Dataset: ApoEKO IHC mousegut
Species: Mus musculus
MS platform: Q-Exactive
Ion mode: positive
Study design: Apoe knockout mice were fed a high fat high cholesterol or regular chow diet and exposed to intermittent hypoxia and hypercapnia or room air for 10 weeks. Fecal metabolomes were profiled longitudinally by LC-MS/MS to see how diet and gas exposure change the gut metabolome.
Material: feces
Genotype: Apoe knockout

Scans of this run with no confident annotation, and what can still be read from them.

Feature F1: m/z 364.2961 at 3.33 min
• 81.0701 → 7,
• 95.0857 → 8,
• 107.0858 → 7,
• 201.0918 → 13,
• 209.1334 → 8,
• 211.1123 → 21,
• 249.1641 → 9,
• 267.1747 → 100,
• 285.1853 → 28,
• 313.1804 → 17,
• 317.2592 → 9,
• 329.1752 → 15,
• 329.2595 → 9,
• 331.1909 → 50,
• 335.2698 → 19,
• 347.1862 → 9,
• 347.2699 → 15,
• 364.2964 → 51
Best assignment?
Composition C21H38N3O2+; not identified further. This scan alone may not settle the call. Much of the strong signal is not assigned to this ion.

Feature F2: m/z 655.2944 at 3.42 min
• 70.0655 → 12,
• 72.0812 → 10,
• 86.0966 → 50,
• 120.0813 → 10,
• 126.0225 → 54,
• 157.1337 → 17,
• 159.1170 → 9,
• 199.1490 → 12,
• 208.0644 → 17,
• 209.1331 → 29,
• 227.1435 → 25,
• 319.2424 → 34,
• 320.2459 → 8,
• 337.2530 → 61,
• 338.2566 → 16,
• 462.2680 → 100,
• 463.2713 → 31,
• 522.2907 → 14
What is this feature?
Ion C28H51N2O11S2+, likely [M+NH4]+ of C28H47NO11S2; structure open.
Fragment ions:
- 70.0655: C4H8N+
- 72.0812: C4H10N+
- 86.0966: C5H12N+
- 120.0813: C8H10N+
- 126.0225: C2H8NO3S+
- 157.1337: C8H17N2O+
- 159.1170: C12H15+
- 199.1490: C15H19+
- 208.0644: C7H14NO4S+
- 227.1435: C16H19O+
- 462.2680: C26H40NO4S+
- 522.2907: C24H44NO11+

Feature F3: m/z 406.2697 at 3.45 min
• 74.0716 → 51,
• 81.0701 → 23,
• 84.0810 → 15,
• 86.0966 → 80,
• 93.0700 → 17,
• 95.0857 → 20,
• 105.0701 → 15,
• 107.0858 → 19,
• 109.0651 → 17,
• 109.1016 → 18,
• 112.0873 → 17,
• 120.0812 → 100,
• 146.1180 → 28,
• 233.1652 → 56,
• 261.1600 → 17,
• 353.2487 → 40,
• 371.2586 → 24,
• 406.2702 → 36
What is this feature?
Ion formula probably C22H36N3O4+.
Fragment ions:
- 81.0701: C6H9+
- 84.0810: C5H10N+
- 86.0966: C5H12N+
- 93.0700: C7H9+
- 95.0857: C7H11+
- 105.0701: C8H9+
- 107.0858: C8H11+
- 109.0651: C7H9O+
- 109.1016: C8H13+
- 112.0873: C5H10N3+
- 120.0812: C8H10N+
- 146.1180: C7H16NO2+
- 233.1652: C14H21N2O+
- 261.1600: C15H21N2O2+
- 371.2586: C22H33N3O2+•
- 406.2702: C22H36N3O4+ (precursor)
